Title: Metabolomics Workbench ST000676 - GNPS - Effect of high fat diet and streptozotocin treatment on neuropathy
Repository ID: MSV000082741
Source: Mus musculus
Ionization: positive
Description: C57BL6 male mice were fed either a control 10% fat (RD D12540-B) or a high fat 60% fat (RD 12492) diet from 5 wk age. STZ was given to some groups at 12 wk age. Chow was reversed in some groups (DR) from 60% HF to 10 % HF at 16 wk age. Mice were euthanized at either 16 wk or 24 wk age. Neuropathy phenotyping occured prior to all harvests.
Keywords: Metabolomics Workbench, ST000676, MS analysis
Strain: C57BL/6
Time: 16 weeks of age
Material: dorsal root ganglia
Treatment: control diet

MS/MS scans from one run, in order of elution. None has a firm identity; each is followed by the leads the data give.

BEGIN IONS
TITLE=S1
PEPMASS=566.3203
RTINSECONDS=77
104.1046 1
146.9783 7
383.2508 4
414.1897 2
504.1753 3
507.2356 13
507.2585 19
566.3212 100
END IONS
Composition C28H50NNaO7P+; not identified further. This scan alone may not settle the call.

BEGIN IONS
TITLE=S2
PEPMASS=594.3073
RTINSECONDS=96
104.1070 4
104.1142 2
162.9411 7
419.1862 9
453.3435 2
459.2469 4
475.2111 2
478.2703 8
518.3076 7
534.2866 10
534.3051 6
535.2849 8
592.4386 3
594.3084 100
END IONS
Neutral losses: C2H4O2 to 534.2866. Low-mass fragments fit 104.1070 C5H14NO+. Possible markers: 104.1070 (choline).

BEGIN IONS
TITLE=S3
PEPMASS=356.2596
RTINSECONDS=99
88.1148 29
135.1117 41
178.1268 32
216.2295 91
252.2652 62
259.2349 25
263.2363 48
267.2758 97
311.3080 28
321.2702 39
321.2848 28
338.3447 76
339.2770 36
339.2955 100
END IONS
Low-mass fragments fit 135.1117 C5H15N2O2+.

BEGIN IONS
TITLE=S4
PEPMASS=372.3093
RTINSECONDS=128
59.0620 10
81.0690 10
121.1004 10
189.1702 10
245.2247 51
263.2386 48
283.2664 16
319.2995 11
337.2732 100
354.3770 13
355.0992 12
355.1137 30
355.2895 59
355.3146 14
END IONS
Low-mass fragments fit 121.1004 C9H13+, 81.0690 C6H9+.

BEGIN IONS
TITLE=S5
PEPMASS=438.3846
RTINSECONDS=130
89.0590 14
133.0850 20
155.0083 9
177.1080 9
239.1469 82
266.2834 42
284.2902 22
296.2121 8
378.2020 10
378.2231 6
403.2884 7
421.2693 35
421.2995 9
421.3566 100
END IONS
Neutral losses: NH3 to 421.3566. Low-mass fragments fit 89.0590 C4H9O2+.

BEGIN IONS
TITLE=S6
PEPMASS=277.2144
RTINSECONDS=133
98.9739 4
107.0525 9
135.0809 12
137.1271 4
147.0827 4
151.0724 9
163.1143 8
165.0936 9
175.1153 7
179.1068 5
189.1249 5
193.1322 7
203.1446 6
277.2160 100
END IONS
No annotation.

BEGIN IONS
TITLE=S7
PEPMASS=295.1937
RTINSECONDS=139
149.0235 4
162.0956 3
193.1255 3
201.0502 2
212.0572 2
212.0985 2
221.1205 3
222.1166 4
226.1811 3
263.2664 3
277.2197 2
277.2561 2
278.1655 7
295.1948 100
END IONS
Neutral losses: NH3 to 278.1655.

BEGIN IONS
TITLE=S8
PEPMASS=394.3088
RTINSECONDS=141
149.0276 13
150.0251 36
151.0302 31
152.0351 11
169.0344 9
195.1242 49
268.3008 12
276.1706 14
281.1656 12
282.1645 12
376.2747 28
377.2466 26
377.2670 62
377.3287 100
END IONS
Unassigned.

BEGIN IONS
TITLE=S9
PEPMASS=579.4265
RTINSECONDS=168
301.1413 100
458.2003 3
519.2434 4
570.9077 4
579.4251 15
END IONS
Formula candidates: C34H59O7+ (52% of fragment height).

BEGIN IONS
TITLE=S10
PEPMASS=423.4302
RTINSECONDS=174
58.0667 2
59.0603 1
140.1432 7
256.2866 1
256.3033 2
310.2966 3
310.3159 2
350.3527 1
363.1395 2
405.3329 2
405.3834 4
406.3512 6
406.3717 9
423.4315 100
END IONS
Best ion formula, uncertain: C27H55N2O+. This scan alone may not settle the call.

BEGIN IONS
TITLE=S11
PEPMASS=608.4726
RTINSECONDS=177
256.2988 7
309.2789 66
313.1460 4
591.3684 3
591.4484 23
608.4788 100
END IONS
No annotation.

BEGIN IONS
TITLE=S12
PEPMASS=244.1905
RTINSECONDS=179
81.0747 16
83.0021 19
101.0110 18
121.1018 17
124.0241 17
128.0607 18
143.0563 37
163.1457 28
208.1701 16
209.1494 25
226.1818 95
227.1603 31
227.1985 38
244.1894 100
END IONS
Ion C13H26NO3+, likely [M+H]+ of C13H25NO3; structure open.

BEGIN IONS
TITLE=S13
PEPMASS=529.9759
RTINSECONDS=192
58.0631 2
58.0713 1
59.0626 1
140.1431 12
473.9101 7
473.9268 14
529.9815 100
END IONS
Neutral losses: C4H8 to 473.9101. Low-mass fragments fit 140.1431 C9H18N+.

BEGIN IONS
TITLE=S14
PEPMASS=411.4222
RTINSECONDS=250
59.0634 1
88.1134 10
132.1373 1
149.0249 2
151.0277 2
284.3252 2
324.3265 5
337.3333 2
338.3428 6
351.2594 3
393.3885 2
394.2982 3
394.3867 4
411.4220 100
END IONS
Low-mass fragments fit 132.1373 C7H18NO+.

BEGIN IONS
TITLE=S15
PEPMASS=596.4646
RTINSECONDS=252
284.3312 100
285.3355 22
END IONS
Formula candidates: C31H67NO7P+ (53% of fragment height).

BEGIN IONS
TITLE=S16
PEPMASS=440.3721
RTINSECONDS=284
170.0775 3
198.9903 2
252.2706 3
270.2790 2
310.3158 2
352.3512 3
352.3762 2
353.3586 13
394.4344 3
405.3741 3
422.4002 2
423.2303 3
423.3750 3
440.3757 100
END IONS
Not annotated.

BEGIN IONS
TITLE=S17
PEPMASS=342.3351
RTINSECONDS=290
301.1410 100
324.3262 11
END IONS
Best ion formula, uncertain: C21H44NO2+. Some main peaks are unassigned, so the spectrum may be mixed.

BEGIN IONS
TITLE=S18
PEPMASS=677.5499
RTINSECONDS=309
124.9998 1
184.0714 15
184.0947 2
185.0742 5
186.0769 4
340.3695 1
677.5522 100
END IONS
Composition C37H76N2O6P+; not identified further. The selected precursor is its M+2 isotope peak.

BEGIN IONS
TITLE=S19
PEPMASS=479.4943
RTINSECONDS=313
58.0669 2
88.1123 11 C5H14N+
89.1152 2
140.1430 6 C9H18N+
421.4167 1 C27H53N2O+ (loss of C4H10)
477.9680 1
479.4935 100 C31H63N2O+ precursor
END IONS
Best ion formula, uncertain: C31H63N2O+. Estimated probability 0.62.

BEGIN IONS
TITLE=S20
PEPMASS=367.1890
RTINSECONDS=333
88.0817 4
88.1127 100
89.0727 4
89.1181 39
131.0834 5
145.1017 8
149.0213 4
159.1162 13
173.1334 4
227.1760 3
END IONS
Best ion formula, uncertain: C21H28NaO4+.

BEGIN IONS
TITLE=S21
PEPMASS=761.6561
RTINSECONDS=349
184.0731 22 C5H15NO4P+
703.5776 100 C39H80N2O6P+ (loss of C4H10)
END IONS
Likely the lipid SM 38:0;O2 (C43H89N2O6P, [M+H]+). Estimated probability 0.74.

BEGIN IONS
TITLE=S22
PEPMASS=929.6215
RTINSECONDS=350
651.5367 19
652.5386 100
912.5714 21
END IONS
Best ion formula, uncertain: C49H90N2O12P+. This ion alone may not settle the call. Estimated probability 0.53.

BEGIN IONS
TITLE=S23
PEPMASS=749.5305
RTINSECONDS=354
184.0736 11 C9H12O4+•
298.3477 5
577.5179 100 C37H69O4+
END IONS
Ion C40H78O10P+, likely [M+H]+ of C40H77O10P; structure open. Class: Glycerophospholipids. This scan alone may not settle the call. Estimated probability 0.84.

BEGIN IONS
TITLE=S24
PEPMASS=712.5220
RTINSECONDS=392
233.2279 2
263.2567 1
323.2499 2
325.2754 22
337.2712 11
339.2968 3
374.2388 2
376.2654 9
388.2569 12 C18H40NNaO4P+
390.2753 2
402.2815 1
460.2971 1
571.5008 16
712.5286 100 C38H76NNaO7P+ precursor
END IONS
Tentatively the lipid PC O-30:1 (C38H76NO7P, [M+Na]+). This ion alone may not settle the call. Estimated probability 0.55.

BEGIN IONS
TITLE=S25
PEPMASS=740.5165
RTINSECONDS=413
250.2514 10
252.2706 7
264.2687 44 C18H34N+
362.2787 6
548.5447 16
560.5413 100
562.5640 14
577.5177 6
578.5512 35 C37H72NO3+
585.5208 7 C37H70NaO3+
599.5151 30
625.5165 4 C34H74O7P+
697.4816 13
740.5242 94 C39H76NNaO8P+ precursor
END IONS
Tentatively the lipid PC 31:1 (C39H76NO8P, [M+Na]+). This ion alone may not settle the call. Estimated probability 0.51.

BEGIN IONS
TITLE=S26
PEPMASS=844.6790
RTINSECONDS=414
184.0734 12 C5H15NO4P+
659.6001 64
703.5680 20
786.6040 100 C44H85NO8P+ (loss of C4H10)
END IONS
Ion C48H95NO8P+, likely [M+H]+ of C48H94NO8P; structure open. This scan alone may not settle the call. Estimated probability 0.90.

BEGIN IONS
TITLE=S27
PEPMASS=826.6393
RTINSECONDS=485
264.2675 8 C18H34N+
265.2712 6
628.6200 11 C39H82NO4+
644.6311 3
645.6377 8
646.6379 33
664.6524 4
685.6113 62 C45H81O4+
808.6935 100
END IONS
Composition C47H89NO8P+; not identified further. Estimated probability 0.91.

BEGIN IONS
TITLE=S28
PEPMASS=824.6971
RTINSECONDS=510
252.2727 1
264.2653 6
632.6234 2 C46H80+•
644.6335 19 C43H82NO2+
646.6507 3 C43H84NO2+
661.6042 2
662.6462 6 C43H84NO3+
683.5728 1
683.6007 2
765.6307 1
781.5681 1
781.5978 1
806.7067 2
824.6951 100 C49H94NO8+ precursor
END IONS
Ion C49H94NO8+, likely [M+H]+ of C49H93NO8; structure open. Estimated probability 0.71.

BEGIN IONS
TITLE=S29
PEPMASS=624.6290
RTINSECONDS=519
266.2802 3
284.2985 6
302.3040 2 C18H40NO2+
337.2801 3
339.2819 2
340.3588 7 C22H46NO+
537.5838 6
588.6289 2
589.5601 11
606.6176 50 C40H80NO2+ (loss of H2O)
607.5656 4
624.6237 100 C40H82NO3+ precursor
END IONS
Best ion formula, uncertain: C40H82NO3+. This ion alone may not settle the call. Estimated probability 0.78.
